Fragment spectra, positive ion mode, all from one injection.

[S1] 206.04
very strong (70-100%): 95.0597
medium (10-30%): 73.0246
Likely inorganic or metal-containing ion. This scan alone may not settle the call. Confidence 0.78. Retention time: 2.5 min.

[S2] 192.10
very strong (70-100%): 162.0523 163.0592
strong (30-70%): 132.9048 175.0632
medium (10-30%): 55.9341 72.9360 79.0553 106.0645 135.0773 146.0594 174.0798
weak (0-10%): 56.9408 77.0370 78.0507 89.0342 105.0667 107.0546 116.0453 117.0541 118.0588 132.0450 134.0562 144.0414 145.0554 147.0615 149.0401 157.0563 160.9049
Likely inorganic or metal-containing ion. This scan alone may not settle the call. Confidence 0.78. Retention time: 2.5 min.

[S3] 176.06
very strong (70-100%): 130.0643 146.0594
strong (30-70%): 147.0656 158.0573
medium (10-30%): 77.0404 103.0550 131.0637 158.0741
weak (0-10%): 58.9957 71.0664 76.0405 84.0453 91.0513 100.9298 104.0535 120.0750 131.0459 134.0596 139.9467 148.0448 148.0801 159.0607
Likely inorganic or metal-containing ion. This scan alone may not settle the call. Confidence 0.78. Retention time: 2.5 min.

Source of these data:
Organism or sample type: Mus musculus
Mass spectrometer: ABI Sciex 5600 TripleTOF
Preparation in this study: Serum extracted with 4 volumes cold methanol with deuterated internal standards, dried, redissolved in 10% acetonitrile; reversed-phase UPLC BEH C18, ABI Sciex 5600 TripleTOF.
Treatment: untreated control
Genotype: wild type
Material: serum
Sample: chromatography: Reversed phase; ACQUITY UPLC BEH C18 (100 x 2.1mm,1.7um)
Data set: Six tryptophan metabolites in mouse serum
